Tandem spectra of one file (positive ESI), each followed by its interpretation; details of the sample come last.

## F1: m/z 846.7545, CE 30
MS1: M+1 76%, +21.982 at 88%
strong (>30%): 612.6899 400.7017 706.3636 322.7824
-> Ion formula probably C53H100NO6+. A better scan would help confirm this. Observed at 20.0 min.

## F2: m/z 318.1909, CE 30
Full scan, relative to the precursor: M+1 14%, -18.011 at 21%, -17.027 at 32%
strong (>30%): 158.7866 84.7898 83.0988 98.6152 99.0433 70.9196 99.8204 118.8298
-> Ion formula probably C15H28NO6+. A better scan would help confirm this. Much of the strong signal is not assigned to this ion. Observed at 20.0 min.

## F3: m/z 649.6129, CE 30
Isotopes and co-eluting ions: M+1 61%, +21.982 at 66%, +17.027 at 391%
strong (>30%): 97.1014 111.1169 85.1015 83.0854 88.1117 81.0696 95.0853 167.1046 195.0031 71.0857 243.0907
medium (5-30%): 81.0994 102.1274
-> Ion formula probably C42H81O4+. This ion alone may not settle the call. Observed at 20.0 min.
Assigned peaks: 71.0857: C5H11+; 81.0696: C6H9+; 83.0854: C6H11+; 85.1015: C6H13+; 95.0853: C7H11+; 97.1014: C7H13+; 111.1169: C8H15+

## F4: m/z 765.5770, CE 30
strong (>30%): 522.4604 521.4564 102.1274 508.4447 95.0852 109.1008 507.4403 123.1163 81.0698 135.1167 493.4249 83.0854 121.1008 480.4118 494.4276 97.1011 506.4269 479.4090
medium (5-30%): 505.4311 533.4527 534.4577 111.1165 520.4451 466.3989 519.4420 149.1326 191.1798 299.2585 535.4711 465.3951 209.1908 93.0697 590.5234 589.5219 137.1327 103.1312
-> Low-mass fragments fit 149.1326 C11H17+, 137.1327 C10H17+, 135.1167 C10H15+, 123.1163 C9H15+, 121.1008 C9H13+, 111.1165 C8H15+, 109.1008 C8H13+, 102.1274 C6H16N+, 97.1011 C7H13+, 95.0852 C7H11+, 93.0697 C7H9+, 83.0854 C6H11+, 81.0698 C6H9+. Formula: undetermined. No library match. The spectrum may be mixed. Observed at 20.0 min.

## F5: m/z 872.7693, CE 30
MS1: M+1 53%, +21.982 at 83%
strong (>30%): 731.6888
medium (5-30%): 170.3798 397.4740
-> Ion formula probably C55H102NO6+. Observed at 20.0 min.
Assigned peaks: 731.6888: C48H91O4+

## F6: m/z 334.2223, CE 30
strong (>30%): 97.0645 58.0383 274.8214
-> Ion formula probably C16H32NO6+. A better scan would help confirm this. The spectrum may be mixed. Observed at 20.0 min.

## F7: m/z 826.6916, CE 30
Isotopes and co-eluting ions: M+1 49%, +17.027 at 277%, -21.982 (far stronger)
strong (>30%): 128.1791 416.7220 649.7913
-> Ion formula probably C52H92NO6+. A better scan would help confirm this. Much of the strong signal is not assigned to this ion. Observed at 20.0 min.

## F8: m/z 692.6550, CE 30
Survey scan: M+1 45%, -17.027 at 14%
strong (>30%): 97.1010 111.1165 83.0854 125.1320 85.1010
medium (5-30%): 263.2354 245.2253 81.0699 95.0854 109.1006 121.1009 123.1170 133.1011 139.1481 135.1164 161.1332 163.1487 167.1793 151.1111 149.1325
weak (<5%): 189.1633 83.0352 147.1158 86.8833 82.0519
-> Likely formula C44H82O4 ([M+NH4]+, ion C44H86NO4+). Observed at 20.0 min.
Assigned peaks: 81.0699: C6H9+; 83.0854: C6H11+; 85.1010: C6H13+; 95.0854: C7H11+; 97.1010: C7H13+; 109.1006: C8H13+; 111.1165: C8H15+; 121.1009: C9H13+; 123.1170: C9H15+; 125.1320: C9H17+; 133.1011: C10H13+; 135.1164: C10H15+; 139.1481: C10H19+; 147.1158: C11H15+; 149.1325: C11H17+; 151.1111: C10H15O+; 163.1487: C12H19+; 167.1793: C12H23+; 189.1633: C14H21+; 245.2253: C18H29+

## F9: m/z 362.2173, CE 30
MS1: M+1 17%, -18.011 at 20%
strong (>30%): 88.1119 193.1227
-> Ion formula probably C17H32NO7+. A better scan would help confirm this. Observed at 20.0 min.
Assigned peaks: 88.1119: C5H14N+; 193.1227: C12H17O2+

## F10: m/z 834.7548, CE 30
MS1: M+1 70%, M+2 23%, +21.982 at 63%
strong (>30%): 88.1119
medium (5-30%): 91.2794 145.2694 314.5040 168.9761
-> Composition C52H100NO6+; not identified further. A better scan would help confirm this. Observed at 20.0 min.

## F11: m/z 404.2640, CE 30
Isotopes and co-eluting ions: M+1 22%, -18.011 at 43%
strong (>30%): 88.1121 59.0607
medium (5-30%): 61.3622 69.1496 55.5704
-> Ion formula probably C20H38NO7+. A better scan would help confirm this. Observed at 20.0 min.
Assigned peaks: 88.1121: C5H14N+

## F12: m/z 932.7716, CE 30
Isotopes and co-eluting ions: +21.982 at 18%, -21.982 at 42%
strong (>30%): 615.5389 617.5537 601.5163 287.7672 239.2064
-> Ion formula probably C60H102NO6+. A better scan would help confirm this. Observed at 20.0 min.

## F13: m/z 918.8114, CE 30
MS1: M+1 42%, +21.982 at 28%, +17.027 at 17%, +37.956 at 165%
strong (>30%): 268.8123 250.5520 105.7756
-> Composition C57H108NO7+; not identified further. A better scan would help confirm this. Much of the strong signal is not assigned to this ion. Observed at 20.0 min.

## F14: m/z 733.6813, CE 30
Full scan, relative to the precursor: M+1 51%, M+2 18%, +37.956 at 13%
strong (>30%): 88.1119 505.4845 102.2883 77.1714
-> Ion formula probably C46H89N2O4+. This ion alone may not settle the call. Observed at 20.0 min.
Assigned peaks: 88.1119: C5H14N+

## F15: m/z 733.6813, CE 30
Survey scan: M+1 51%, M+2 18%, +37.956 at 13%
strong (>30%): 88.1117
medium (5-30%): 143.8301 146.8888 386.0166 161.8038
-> Ion formula probably C46H89N2O4+. This ion alone may not settle the call. Observed at 20.0 min.
Assigned peaks: 88.1117: C5H14N+

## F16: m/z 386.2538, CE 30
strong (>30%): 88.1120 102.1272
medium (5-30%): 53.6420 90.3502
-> Ion formula probably C20H36NO6+. A better scan would help confirm this. The spectrum may be mixed. Observed at 20.0 min.
Assigned peaks: 88.1120: C5H14N+; 102.1272: C6H16N+

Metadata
Source: Caenorhabditis elegans
Instrument: Thermo Orbitrap ID-X Tribrid
Genotype: osm-8(dr170) mutant
Material: whole worms (day 1 adults)
Medium: NGM plates with OP50, 51 mM NaCl
Method: positive mode lipidomics, C18
Time: day 1 adult
Run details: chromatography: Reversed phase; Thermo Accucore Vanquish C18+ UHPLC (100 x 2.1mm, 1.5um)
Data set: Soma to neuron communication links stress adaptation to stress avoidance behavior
